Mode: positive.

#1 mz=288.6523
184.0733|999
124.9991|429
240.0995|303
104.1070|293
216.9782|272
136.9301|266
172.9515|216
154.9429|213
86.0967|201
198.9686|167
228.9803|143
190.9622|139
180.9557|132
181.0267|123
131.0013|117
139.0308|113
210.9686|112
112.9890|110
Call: No confident formula. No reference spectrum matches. Eluted at 6.3 min.

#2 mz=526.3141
184.0730|999 "C5H15NO4P+"
341.3051|431 "C21H41O3+"
342.3084|112
185.0755|62
155.0098|60 "C3H8O5P+"
173.0202|54 "C3H10O6P+"
354.3017|53
124.9990|43 "C2H6O4P+"
88.0392|41 "C3H6NO2+"
98.9841|36
86.0961|25
267.2666|21
524.3705|20
343.3115|16
421.2735|16
355.3039|14
283.2635|14
95.0853|12
Call: A weak lead: LPS 18:0, C24H48NO9P, [M+H]+. Estimated probability 0.57. Eluted at 6.9 min.

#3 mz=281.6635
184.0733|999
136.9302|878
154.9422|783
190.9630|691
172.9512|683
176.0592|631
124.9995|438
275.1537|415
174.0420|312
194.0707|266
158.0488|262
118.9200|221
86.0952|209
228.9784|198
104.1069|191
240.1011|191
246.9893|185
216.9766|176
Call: Reads as inorganic or metal-containing ion. Estimated probability 0.80. Eluted at 6.9 min.

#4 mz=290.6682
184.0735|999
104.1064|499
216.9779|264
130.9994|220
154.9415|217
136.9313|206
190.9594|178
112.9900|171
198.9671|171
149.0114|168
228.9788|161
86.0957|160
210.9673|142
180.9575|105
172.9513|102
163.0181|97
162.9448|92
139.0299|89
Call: No confident formula. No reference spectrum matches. Eluted at 7.0 min.

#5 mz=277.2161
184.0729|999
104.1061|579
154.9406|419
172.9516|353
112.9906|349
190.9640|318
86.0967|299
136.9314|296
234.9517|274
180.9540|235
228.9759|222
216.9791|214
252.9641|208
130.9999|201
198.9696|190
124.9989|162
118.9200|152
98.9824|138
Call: No confident formula. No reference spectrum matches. Eluted at 6.7 min.

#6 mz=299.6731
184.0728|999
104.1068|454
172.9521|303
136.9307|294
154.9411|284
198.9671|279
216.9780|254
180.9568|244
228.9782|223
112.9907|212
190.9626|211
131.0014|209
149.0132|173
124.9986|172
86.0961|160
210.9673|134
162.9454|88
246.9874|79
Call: No confident formula. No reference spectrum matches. Eluted at 7.0 min.

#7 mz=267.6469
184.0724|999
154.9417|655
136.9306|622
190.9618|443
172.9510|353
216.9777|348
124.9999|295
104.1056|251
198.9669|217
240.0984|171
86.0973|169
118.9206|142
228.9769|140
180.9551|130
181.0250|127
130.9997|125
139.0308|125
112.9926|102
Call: Reads as inorganic or metal-containing ion. A better scan would help confirm this. Estimated probability 0.73. Eluted at 6.4 min.

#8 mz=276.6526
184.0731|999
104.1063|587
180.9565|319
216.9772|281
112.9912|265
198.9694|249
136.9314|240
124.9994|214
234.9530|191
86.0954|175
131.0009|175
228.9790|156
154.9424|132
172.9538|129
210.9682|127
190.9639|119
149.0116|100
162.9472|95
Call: Reads as inorganic or metal-containing ion. A better scan would help confirm this. Estimated probability 0.78. Eluted at 6.4 min.

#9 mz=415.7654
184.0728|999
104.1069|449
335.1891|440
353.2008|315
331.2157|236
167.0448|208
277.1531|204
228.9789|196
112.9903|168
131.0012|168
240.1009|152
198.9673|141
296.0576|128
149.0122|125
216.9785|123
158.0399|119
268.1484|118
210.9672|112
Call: No confident formula. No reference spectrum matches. Eluted at 6.5 min.

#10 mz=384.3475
283.2629|999 "C18H35O2+"
284.2664|194
384.3467|118 "C23H46NO3+ (precursor)"
285.2705|35
339.2191|22
303.1833|15
154.9440|11
283.1971|10
Call: Ion formula probably C23H46NO3+. Estimated probability 0.85. Eluted at 7.1 min.

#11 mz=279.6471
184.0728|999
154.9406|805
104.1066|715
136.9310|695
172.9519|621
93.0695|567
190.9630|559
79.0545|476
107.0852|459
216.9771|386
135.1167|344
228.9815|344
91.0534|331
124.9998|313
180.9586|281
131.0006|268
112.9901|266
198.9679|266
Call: No confident formula. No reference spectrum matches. Eluted at 6.2 min.

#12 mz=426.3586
309.2795|999
426.3575|900 "C25H48NO4+ (precursor)"
85.0278|819 "C4H5O2+"
310.2822|211
324.3268|202 "C21H42NO+"
184.0722|158 "C9H12O4+•"
144.1011|146 "C7H14NO2+"
367.2866|110
371.2090|80
135.1159|60 "C10H15+"
83.0863|52 "C6H11+"
132.1010|51 "C6H14NO2+"
121.1006|44 "C9H13+"
311.2179|44
283.1890|42 "C16H27O4+"
232.9274|40
424.3398|39
86.0315|39
Call: Ion formula probably C25H48NO4+. Estimated probability 0.77. Eluted at 7.0 min.

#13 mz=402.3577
283.2630|999 "C18H35O2+"
284.2666|196
85.0286|144 "C4H5O2+"
400.3433|99
402.3564|74 "C23H48NO4+ (precursor)"
341.2679|26
361.2050|21
144.1009|20
285.2700|18
Call: Tentatively 2-hexadecanoyloxyethyl-bis(2-hydroxyethyl)-methylazanium, CCCCCCCCCCCCCCCC(=O)OCC[N+](C)(CCO)CCO or a related isomer (C23H48NO4, [M]+). Estimated probability 0.69. Eluted at 6.9 min.
Structure candidates, most likely first: 2-hexadecanoyloxyethyl-bis(2-hydroxyethyl)-methylazanium, CCCCCCCCCCCCCCCC(=O)OCC[N+](C)(CCO)CCO as [M]+: 0.69; 2-[2-[2-(methylamino)ethoxy]ethoxy]ethyl hexadecanoate, CCCCCCCCCCCCCCCC(=O)OCCOCCOCCNC as [M+H]+: 0.03; something else: 0.28

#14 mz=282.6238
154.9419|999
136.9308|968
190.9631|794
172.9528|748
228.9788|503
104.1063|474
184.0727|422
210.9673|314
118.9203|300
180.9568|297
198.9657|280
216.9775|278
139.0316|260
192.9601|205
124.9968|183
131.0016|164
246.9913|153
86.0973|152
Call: Reads as inorganic or metal-containing ion. Estimated probability 0.80. Eluted at 6.2 min.

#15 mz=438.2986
266.2838|999 "C18H36N+"
184.0732|380 "C5H15NO4P+"
284.2947|241 "C18H38NO+"
267.2867|172
104.1074|155 "C5H14NO+"
339.2213|141
359.1885|96
357.2296|85
438.3001|83 "C21H45NO6P+ (precursor)"
240.1015|77
285.2953|76
167.0472|71 "C5H12O4P+"
112.9896|67
420.2869|60 "C21H43NO5P+"
290.1636|53
216.9782|51
341.1768|47
335.1894|43
Call: A weak lead: LPE O-16:1, C21H44NO6P, [M+H]+. Estimated probability 0.60. Eluted at 6.6 min.

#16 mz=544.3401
184.0731|999 "C5H15NO4P+"
104.1068|288 "C5H14NO+"
544.3411|200 "C28H51NO7P+ (precursor)"
483.2490|159
505.2322|64
185.0763|53
124.9982|45
86.0964|44 "C5H12N+"
526.3309|40
542.3240|37
484.2499|30
258.1108|23
146.9810|22
503.1862|17
361.2769|16
497.2019|16
485.2083|13
337.2737|13
Call: Likely the lipid LPC 20:4 (C28H50NO7P, [M+H]+). Estimated probability 0.73. Eluted at 6.2 min.

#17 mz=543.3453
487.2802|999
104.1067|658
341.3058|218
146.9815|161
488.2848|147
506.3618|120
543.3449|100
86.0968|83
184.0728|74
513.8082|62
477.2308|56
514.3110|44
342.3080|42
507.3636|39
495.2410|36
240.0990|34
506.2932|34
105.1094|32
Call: Mass differences fit C4H8 to 487.2802. No confident formula. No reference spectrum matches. Eluted at 7.0 min.

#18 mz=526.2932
481.2325|999 "C25H38O7P+"
385.2738|368 "C25H37O3+"
482.2365|234
463.2227|139 "C25H36O6P+"
354.2789|133 "C24H36NO+"
386.2790|132
361.2727|113 "C23H37O3+"
195.0019|112
184.0733|109 "C5H15NO4P+"
524.2750|96
401.2649|85
120.9657|78
131.0864|65
133.1009|59 "C10H13+"
104.1069|57 "C5H14NO+"
497.1972|57
93.0695|52 "C7H9+"
105.0698|51 "C8H9+"
Call: Composition C27H45NO7P+; not identified further. Class: Glycerophospholipids. A better scan would help confirm this. Estimated probability 0.98. Eluted at 6.2 min.

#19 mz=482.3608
339.2898|999 "C21H39O3+"
184.0727|757 "C5H15NO4P+"
104.1070|686 "C5H14NO+"
482.3625|362 "C24H53NO6P+ (precursor)"
124.9992|293 "C2H6O4P+"
480.3437|235
340.2930|223
308.2937|153
86.0959|150 "C5H12N+"
240.0999|89 "C8H19NO5P+"
181.0257|82 "C5H10O5P+"
155.0090|62
185.0763|48
166.0621|40
135.1178|34
105.1100|34
216.0622|29
265.2522|27
Call: Likely the lipid LPC O-16:0 (C24H52NO6P, [M+H]+). Estimated probability 0.74. Eluted at 6.6 min.

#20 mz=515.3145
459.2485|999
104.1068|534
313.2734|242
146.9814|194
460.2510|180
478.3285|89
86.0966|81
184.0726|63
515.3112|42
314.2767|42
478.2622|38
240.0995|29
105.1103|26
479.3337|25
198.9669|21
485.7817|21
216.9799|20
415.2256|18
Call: No confident formula. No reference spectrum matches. Eluted at 6.5 min.

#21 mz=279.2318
81.0697|999 "C6H9+"
95.0855|982 "C7H11+"
67.0551|342 "C5H7+"
109.1010|303 "C8H13+"
184.0727|199
104.1060|199
93.0697|174 "C7H9+"
79.0546|157 "C6H7+"
135.1159|140 "C10H15+"
107.0853|125 "C8H11+"
131.0850|125 "C10H11+"
123.1161|123 "C9H15+"
136.9303|120
121.0997|102
173.1329|98
172.9514|87
149.1320|82 "C11H17+"
133.1002|81 "C10H13+"
Call: Likely the lipid FA 18:3 (C18H30O2, [M+H]+). Estimated probability 0.79. Eluted at 6.5 min.

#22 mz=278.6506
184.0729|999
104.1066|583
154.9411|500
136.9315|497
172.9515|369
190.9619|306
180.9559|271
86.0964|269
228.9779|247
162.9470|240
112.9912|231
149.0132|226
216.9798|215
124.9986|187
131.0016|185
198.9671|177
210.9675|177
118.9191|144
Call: Reads as inorganic or metal-containing ion. A better scan would help confirm this. Estimated probability 0.77. Eluted at 7.1 min.

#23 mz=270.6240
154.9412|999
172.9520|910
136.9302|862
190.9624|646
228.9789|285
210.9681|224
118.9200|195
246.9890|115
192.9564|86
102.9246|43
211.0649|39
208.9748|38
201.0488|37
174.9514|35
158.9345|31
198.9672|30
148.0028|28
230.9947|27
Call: Reads as inorganic or metal-containing ion. Estimated probability 0.80. Eluted at 6.2 min.

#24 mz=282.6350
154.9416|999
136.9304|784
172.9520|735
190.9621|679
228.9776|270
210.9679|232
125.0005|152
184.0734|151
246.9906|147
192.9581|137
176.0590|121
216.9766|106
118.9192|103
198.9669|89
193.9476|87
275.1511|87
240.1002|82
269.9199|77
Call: Reads as inorganic or metal-containing ion. Estimated probability 0.80. Eluted at 7.0 min.

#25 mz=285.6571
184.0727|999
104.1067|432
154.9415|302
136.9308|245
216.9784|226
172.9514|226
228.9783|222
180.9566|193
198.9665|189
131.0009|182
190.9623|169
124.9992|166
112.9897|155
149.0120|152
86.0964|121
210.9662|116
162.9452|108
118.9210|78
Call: Reads as inorganic or metal-containing ion. A better scan would help confirm this. Estimated probability 0.76. Eluted at 6.4 min.

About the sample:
Organism or sample type: Mus musculus
MS platform: impact
Preparation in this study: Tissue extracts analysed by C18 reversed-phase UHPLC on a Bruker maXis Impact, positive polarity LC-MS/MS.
Method: C18 RP-UHPLC positive maXis Impact
Treatment: Candida colonization
Material: uterus
Keywords: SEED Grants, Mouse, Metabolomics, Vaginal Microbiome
